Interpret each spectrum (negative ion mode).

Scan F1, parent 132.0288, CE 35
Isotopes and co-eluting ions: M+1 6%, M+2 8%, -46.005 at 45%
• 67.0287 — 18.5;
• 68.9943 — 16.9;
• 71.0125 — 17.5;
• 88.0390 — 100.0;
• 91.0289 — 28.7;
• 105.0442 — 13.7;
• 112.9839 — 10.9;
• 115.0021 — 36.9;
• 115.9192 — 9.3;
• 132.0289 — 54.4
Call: Precursor loses NH3 to 115.0021, CO2 to 88.0390. Formula: undetermined. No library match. Eluted at 24.2 min.

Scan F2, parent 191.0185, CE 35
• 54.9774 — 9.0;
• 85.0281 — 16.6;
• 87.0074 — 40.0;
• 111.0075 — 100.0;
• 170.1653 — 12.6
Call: Likely Citric acid, O=C(O)CC(O)(CC(=O)O)C(=O)O or a close isomer (C6H8O7, [M-H]-). Eluted at 24.3 min.
Chance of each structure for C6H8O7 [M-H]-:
Citric acid, O=C(O)CC(O)(CC(=O)O)C(=O)O, p=44%
2-(dioxiran-3-ylmethyl)-2-hydroxybutanedioic acid, O=C(O)CC(O)(CC1OO1)C(=O)O, p=4%
other, p=52%

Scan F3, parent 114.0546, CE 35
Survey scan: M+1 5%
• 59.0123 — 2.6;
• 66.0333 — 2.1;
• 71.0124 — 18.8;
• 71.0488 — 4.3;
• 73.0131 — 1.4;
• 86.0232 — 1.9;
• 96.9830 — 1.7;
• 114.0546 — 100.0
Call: Precursor loses C2H4 to 86.0232, HNCO to 71.0488. Formula: undetermined. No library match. Eluted at 24.4 min.

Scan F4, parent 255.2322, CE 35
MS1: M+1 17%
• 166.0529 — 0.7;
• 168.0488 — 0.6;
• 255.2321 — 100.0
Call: Best ion formula, uncertain: C16H31O2-. Eluted at 24.5 min.

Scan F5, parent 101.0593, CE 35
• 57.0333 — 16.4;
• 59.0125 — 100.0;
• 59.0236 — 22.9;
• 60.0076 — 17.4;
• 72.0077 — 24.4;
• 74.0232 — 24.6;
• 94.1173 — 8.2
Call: Precursor loses C3H6 to 59.0125. Low-mass fragments fit 57.0333 C3H5O-. Formula: undetermined. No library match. The spectrum may be mixed. Eluted at 24.6 min.

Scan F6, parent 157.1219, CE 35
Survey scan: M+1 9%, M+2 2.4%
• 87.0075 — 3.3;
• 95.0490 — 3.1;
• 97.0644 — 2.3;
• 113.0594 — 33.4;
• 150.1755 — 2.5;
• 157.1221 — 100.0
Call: Candidate ion formulas, none certain: C9H17O2- (score 0.66, explains 61%). The first would be C9H18O2 as [M-H]-. If C9H17O2-: fragment formulas: 113.0594 C6H9O2-, 95.0490 C6H7O-. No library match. Eluted at 24.7 min.

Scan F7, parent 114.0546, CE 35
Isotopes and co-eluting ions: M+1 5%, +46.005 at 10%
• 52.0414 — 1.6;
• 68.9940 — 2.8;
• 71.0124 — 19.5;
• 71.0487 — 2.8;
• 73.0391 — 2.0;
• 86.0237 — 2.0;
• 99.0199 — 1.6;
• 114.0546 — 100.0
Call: Precursor loses C2H4 to 86.0237, HNCO to 71.0487. Low-mass fragments fit 86.0237 C3H4NO2-. Formula: undetermined. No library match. Eluted at 24.8 min.

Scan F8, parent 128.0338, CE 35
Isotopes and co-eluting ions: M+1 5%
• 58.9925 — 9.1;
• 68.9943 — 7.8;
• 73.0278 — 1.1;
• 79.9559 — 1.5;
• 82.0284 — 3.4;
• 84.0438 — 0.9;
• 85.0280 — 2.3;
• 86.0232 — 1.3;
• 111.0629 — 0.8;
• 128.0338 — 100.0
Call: Precursor loses C2H2O to 86.0232, HNCO to 85.0280, CH2O2 to 82.0284. Formula: undetermined. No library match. Eluted at 24.8 min.

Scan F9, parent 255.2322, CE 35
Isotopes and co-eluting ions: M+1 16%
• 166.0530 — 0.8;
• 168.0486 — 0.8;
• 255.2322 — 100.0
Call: Best ion formula, uncertain: C16H31O2-. Eluted at 24.9 min.

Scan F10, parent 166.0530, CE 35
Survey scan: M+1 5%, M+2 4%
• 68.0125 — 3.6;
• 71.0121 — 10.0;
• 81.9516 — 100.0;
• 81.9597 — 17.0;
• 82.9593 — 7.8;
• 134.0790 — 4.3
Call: Likely inorganic or metal-containing ion. Eluted at 24.9 min.

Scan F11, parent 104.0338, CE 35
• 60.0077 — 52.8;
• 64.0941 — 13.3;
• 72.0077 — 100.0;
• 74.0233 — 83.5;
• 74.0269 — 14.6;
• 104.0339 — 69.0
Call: Precursor loses CH2O to 74.0233, CH4O to 72.0077. Formula: undetermined. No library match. The spectrum may be mixed. Eluted at 25.0 min.

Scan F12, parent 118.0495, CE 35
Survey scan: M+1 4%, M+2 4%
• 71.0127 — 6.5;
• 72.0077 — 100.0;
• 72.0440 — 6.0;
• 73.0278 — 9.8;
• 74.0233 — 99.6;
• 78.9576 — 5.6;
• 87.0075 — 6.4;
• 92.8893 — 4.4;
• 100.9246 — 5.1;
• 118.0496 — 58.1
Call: Precursor loses C2H6O to 72.0077. Low-mass fragments fit 87.0075 C3H3O3-, 71.0127 C3H3O2-. Formula: undetermined. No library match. Eluted at 25.0 min.

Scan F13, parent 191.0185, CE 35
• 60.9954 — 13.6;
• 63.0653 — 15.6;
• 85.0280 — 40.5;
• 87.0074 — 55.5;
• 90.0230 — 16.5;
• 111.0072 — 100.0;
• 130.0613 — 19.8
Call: Best ion formula, uncertain: C6H7O7-. This spectrum alone may not be enough to confirm it. Some main peaks are unassigned, so the spectrum may be mixed. Eluted at 25.1 min.

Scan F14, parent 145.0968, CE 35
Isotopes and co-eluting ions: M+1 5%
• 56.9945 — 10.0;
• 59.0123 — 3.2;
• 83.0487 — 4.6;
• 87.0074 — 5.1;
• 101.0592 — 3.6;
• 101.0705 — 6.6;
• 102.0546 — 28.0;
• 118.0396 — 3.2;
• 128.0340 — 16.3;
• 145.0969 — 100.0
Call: Best ion formula, uncertain: C6H13N2O2-. This spectrum alone may not be enough to confirm it. Eluted at 25.1 min.

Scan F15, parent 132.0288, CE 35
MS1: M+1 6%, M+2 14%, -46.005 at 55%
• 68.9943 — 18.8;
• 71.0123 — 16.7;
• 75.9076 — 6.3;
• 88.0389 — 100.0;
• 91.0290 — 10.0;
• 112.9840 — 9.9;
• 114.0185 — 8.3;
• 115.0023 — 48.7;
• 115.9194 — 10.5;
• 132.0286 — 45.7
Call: Precursor loses NH3 to 115.0023, CO2 to 88.0389. Low-mass fragments fit 114.0185 C4H4NO3-. Formula: undetermined. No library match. Eluted at 25.1 min.

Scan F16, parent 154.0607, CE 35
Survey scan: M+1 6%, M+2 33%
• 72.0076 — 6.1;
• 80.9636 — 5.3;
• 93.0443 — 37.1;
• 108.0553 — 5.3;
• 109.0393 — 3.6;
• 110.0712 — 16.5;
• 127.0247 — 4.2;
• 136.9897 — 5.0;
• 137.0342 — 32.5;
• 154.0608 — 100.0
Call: Precursor loses NH3 to 137.0342, CO2 to 110.0712, CH2O2 to 108.0553. Formula: undetermined. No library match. Eluted at 25.3 min.

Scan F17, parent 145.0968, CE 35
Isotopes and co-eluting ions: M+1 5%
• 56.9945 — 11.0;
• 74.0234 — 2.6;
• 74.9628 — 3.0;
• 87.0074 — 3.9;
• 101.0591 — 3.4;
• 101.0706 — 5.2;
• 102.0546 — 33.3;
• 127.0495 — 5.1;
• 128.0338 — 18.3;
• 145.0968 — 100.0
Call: Best ion formula, uncertain: C6H13N2O2-. This spectrum alone may not be enough to confirm it. Eluted at 25.5 min.

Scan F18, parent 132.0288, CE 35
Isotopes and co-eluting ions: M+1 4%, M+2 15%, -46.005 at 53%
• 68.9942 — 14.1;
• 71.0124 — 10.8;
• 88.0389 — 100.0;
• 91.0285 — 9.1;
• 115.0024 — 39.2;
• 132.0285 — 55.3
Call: Precursor loses NH3 to 115.0024, CO2 to 88.0389. Low-mass fragments fit 115.0024 C4H3O4-. Formula: undetermined. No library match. Eluted at 25.6 min.

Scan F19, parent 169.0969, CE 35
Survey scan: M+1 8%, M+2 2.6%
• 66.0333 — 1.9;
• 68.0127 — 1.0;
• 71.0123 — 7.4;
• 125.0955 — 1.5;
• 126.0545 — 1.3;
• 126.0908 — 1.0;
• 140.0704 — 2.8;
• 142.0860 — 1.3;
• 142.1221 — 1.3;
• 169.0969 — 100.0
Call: Precursor loses HCN to 142.0860, HNCO to 126.0908. Best ion formula, uncertain: C8H13N2O2-. This spectrum alone may not be enough to confirm it. Eluted at 25.6 min.

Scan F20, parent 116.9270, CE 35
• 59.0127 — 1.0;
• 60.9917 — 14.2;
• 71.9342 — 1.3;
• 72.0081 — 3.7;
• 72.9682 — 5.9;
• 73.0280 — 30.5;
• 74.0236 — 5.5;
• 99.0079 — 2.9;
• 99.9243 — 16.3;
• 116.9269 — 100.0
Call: Formula: undetermined. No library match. The spectrum may be mixed. Eluted at 25.6 min.

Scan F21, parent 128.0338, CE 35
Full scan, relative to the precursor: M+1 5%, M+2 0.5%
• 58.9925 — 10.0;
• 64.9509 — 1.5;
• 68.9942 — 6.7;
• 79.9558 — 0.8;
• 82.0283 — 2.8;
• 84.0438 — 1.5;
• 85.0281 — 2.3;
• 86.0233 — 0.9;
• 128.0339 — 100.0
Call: Precursor loses HNCO to 85.0281, CO2 to 84.0438, CH2O2 to 82.0283. Formula: undetermined. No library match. Eluted at 25.6 min.

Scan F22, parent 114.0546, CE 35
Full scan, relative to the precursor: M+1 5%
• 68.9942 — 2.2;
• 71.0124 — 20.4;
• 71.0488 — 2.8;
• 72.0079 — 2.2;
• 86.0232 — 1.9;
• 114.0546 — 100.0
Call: Precursor loses C3H6 to 72.0079, HNCO to 71.0488. Low-mass fragments fit 72.0079 C2H2NO2-. Formula: undetermined. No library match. Eluted at 25.6 min.

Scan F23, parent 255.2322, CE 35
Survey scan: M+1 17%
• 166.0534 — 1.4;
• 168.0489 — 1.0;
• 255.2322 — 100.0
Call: Best ion formula, uncertain: C16H31O2-. Eluted at 25.7 min.

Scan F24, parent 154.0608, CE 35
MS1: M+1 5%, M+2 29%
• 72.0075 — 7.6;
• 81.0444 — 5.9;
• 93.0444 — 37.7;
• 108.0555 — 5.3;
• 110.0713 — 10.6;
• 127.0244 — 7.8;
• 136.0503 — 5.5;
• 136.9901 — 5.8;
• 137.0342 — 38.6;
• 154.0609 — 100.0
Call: Precursor loses NH3 to 137.0342, H2O to 136.0503, CO2 to 110.0713, CH2O2 to 108.0555. Best ion formula, uncertain: C6H8N3O2-. This spectrum alone may not be enough to confirm it. Eluted at 25.7 min.

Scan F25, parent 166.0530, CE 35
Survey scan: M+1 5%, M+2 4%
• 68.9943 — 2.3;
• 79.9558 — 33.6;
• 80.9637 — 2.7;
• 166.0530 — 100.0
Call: Likely inorganic or metal-containing ion. This scan alone may not settle the call. Eluted at 25.8 min.

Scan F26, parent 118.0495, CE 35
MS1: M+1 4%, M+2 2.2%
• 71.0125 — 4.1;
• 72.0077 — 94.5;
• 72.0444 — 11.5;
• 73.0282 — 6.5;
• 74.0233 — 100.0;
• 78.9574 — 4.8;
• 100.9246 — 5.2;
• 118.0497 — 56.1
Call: Precursor loses CH2O2 to 72.0444, C2H6O to 72.0077. Low-mass fragments fit 73.0282 C3H5O2-, 72.0444 C3H6NO-. Formula: undetermined. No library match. Eluted at 25.9 min.

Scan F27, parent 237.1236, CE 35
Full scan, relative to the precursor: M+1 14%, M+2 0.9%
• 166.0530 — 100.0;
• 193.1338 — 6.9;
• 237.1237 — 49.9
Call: Candidate ion formulas, none certain: C12H17N2O3- (score 0.88, explains 77%). The first would be C12H18N2O3 as [M-H]-. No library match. Eluted at 26.0 min.

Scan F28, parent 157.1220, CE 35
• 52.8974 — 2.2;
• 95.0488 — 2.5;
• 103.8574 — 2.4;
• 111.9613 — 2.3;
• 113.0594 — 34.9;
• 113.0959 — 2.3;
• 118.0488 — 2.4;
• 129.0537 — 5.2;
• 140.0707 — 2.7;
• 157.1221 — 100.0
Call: Candidate ion formulas, none certain: C9H17O2- (score 0.64, explains 36%). The first would be C9H18O2 as [M-H]-. If C9H17O2-: peaks explained: 113.0959 C7H13O-, 113.0594 C6H9O2-. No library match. The spectrum may be mixed. Eluted at 26.1 min.

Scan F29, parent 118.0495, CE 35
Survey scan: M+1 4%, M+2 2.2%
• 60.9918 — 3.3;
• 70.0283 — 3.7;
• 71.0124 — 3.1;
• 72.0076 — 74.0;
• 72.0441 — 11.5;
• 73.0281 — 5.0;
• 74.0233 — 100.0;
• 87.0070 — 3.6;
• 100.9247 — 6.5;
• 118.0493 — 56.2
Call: Precursor loses CH2O2 to 72.0441, C2H6O to 72.0076. Formula: undetermined. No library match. Eluted at 26.4 min.

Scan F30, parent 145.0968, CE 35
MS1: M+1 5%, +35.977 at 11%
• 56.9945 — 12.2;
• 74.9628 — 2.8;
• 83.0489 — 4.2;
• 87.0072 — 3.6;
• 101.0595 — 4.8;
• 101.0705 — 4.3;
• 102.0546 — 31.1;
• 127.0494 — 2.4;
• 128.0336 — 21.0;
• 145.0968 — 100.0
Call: Best ion formula, uncertain: C6H13N2O2-. This spectrum alone may not be enough to confirm it. Eluted at 26.4 min.

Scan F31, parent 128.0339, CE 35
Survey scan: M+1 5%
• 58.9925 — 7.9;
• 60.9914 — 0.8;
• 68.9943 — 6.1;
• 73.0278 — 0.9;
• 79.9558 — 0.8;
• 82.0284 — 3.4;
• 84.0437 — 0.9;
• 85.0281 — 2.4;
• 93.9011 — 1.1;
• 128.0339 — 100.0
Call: Precursor loses HNCO to 85.0281, CO2 to 84.0437, CH2O2 to 82.0284. Formula: undetermined. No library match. Eluted at 26.4 min.

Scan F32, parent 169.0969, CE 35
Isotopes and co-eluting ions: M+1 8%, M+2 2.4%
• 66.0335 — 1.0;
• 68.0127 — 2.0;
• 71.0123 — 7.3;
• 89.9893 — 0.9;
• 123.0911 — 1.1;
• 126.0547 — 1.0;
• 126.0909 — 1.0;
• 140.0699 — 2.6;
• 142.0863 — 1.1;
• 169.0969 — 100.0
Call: Precursor loses HCN to 142.0863, HNCO to 126.0909, CH2O2 to 123.0911. Formula: undetermined. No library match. Eluted at 26.4 min.

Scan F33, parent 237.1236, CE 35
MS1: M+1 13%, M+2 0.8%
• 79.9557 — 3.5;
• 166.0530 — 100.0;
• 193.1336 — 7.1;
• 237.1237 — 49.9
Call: Candidate ion formulas, none certain: C12H17N2O3- (score 0.86, explains 75%). The first would be C12H18N2O3 as [M-H]-. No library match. Eluted at 26.5 min.

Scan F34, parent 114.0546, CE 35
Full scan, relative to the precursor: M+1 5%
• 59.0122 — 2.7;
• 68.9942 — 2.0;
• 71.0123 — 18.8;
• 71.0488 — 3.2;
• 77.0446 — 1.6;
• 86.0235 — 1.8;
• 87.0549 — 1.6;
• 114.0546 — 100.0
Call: Precursor loses HNCO to 71.0488. Low-mass fragments fit 86.0235 C3H4NO2-. Formula: undetermined. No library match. Eluted at 26.5 min.

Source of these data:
Organism: Saccharomyces cerevisiae
Acquired on: Thermo Q Exactive Orbitrap
This injection: material: yeast cells; genotype: wild type; medium: yeast Synthetic Complete Medium; extract: 80% methanol
Project: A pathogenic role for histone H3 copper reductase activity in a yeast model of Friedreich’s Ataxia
